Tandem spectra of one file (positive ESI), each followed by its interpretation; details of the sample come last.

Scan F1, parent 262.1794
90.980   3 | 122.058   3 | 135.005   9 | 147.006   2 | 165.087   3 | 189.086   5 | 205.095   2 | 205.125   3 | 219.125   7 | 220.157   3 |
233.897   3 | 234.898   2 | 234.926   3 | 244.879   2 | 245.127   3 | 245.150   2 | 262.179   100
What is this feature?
Tentative composition C16H24NO2+. This scan alone may not settle the call. Eluted at 847 s.

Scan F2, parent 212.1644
82.944   6 | 83.085   14 <C6H11+> | 85.077   9 | 97.099   6 | 130.085   100 <C6H12NO2+ loss of C6H10> | 149.940   7 | 151.063   8 | 153.070   7 | 153.163   15 <C11H21+ loss of CHNO2> | 170.193   12 |
197.099   6 | 212.164   79 <C12H22NO2+ (precursor)>
Annotation?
Likely formula C12H21NO2 ([M+H]+, ion C12H22NO2+). This scan alone may not settle the call. Eluted at 848 s.
Chance of each structure for C12H21NO2 [M+H]+: 1-(cyclohexylamino)cyclopentane-1-carboxylic acid, O=C(O)C1(NC2CCCCC2)CCCC1, p=13%; cyclohexyl piperidine-2-carboxylate, O=C(OC1CCCCC1)C1CCCCN1, p=4%; cyclohexyl piperidine-1-carboxylate, O=C(OC1CCCCC1)N1CCCCC1, p=3%; something else, p=80%

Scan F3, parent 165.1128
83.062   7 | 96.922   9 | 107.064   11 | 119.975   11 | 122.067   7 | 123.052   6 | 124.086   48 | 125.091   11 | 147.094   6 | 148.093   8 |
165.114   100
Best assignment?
Tentative composition C8H13N4+. Eluted at 848 s.

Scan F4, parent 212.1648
83.060   11 | 129.047   9 | 130.086   91 <C6H12NO2+ loss of C6H10> | 145.040   9 | 170.157   7 | 170.190   9 | 172.064   8 | 172.881   6 | 212.163   100 <C12H22NO2+ (precursor)>
What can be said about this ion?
The ion is C12H22NO2+. This scan alone may not settle the call. Eluted at 849 s.
Chance of each structure for C12H21NO2 [M+H]+: 1-cyclohexylpiperidine-2-carboxylic acid, O=C(O)C1CCCCN1C1CCCCC1, p=22%; 1-(cyclohexylamino)cyclopentane-1-carboxylic acid, O=C(O)C1(NC2CCCCC2)CCCC1, p=18%; cyclohexyl piperidine-2-carboxylate, O=C(OC1CCCCC1)C1CCCCN1, p=4%; something else, p=56%

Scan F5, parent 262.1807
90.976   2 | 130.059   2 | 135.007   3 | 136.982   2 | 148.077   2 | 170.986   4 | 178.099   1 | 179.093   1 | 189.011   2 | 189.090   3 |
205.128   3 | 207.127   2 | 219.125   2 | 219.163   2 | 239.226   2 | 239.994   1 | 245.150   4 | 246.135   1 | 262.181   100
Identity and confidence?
Tentative composition C16H24NO2+. This scan alone may not settle the call. Eluted at 849 s.

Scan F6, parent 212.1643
83.086   16 <C6H11+> | 129.043   7 | 130.086   86 <C6H12NO2+ loss of C6H10> | 131.090   11 | 153.167   17 | 170.188   15 | 196.136   11 | 212.164   100 <C12H22NO2+ (precursor)>
Annotation?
Likely formula C12H21NO2 ([M+H]+, ion C12H22NO2+). Eluted at 850 s.
Chance of each structure for C12H21NO2 [M+H]+: 1-(cyclohexylamino)cyclopentane-1-carboxylic acid, O=C(O)C1(NC2CCCCC2)CCCC1, p=14%; cyclohexyl piperidine-2-carboxylate, O=C(OC1CCCCC1)C1CCCCN1, p=4%; cyclohexyl piperidine-1-carboxylate, O=C(OC1CCCCC1)N1CCCCC1, p=4%; something else, p=78%

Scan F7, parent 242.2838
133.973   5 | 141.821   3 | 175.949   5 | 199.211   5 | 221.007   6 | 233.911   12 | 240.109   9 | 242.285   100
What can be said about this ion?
Tentative composition C16H36N+. Eluted at 855 s.

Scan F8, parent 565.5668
80.946   2 | 135.000   3 | 158.962   3 | 171.219   2 | 208.963   2 | 214.946   3 | 216.928   2 | 226.942   3 | 229.001   3 | 231.084   2 |
281.181   2 | 281.290   6 | 282.280   73 <C18H36NO+> | 283.282   15 | 283.755   2 | 293.974   2 | 299.304   14 <C18H39N2O+> | 309.328   19 | 309.365   3 | 310.310   84 <C20H40NO+> |
311.313   18 | 327.340   13 | 356.075   3 | 396.075   2 | 465.972   3 | 476.883   2 | 479.851   2 | 484.082   2 | 504.358   2 | 516.328   3 |
542.346   2 | 562.327   3 | 562.352   3 | 562.396   2 | 562.955   3 | 565.567   100 <C36H73N2O2+ (precursor)>
Annotation?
[M+H]+ of C36H72N2O2; probably N-[2-(hexadecanoylamino)ethyl]octadecanamide, CCCCCCCCCCCCCCCCCC(=O)NCCNC(=O)CCCCCCCCCCCCCCC or a near isomer. Likely class: Fatty Acyls. This scan alone may not settle the call. Eluted at 861 s.
Chance of each structure for C36H72N2O2 [M+H]+: N-[2-(hexadecanoylamino)ethyl]octadecanamide, CCCCCCCCCCCCCCCCCC(=O)NCCNC(=O)CCCCCCCCCCCCCCC, p=74%; something else, p=26%

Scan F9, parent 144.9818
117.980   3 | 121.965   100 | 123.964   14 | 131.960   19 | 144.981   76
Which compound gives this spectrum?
Reads as inorganic or metal-containing ion. Eluted at 872 s.

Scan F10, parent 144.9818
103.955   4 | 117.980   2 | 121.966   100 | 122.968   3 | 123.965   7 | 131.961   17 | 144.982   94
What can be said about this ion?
Reads as inorganic or metal-containing ion. Eluted at 875 s.

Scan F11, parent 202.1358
120.057   100 <C5H11ClN+ loss of C6H10> | 121.060   9 | 122.053   10 | 135.989   6 | 159.968   9 | 186.097   5 | 197.991   9 | 202.137   19 <C11H21ClN+ (precursor)>
Which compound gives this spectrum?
The ion is C11H21ClN+. This scan alone may not settle the call. Eluted at 875 s.

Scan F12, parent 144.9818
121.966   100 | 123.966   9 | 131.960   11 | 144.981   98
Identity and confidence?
Reads as inorganic or metal-containing ion. Eluted at 876 s.

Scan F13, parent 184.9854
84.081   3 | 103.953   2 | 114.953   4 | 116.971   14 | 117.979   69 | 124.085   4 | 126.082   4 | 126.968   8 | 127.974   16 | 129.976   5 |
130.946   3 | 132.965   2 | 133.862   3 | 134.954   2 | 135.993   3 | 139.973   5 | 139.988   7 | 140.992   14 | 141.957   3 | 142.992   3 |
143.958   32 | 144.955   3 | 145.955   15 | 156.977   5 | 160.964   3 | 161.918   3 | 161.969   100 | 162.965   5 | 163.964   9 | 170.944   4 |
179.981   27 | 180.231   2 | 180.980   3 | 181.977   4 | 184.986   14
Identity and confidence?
Reads as inorganic or metal-containing ion. Eluted at 881 s.

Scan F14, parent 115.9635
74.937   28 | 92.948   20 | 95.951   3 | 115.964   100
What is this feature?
Reads as inorganic or metal-containing ion. This scan alone may not settle the call. Eluted at 881 s.

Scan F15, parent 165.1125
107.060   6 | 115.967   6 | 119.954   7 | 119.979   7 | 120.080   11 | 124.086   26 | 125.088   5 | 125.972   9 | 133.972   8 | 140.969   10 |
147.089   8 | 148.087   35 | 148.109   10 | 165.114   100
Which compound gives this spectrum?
Tentative composition C8H13N4+. This scan alone may not settle the call. Eluted at 882 s.

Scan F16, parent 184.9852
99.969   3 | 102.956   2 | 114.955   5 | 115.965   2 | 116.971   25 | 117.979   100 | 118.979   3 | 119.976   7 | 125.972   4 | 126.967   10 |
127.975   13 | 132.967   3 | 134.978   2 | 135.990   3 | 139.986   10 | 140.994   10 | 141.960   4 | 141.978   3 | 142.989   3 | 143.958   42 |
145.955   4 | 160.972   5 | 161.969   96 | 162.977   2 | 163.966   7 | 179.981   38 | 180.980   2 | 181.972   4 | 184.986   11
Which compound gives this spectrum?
Reads as inorganic or metal-containing ion. Eluted at 882 s.

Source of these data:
MS platform: maXis
Study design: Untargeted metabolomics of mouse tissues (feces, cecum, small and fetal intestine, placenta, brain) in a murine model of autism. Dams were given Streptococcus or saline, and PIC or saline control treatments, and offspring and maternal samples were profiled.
Run type: pooled QC
Dataset: CalTech murine model autism study
Keywords: mouse, autism, fecal, brain, placenta, intestine
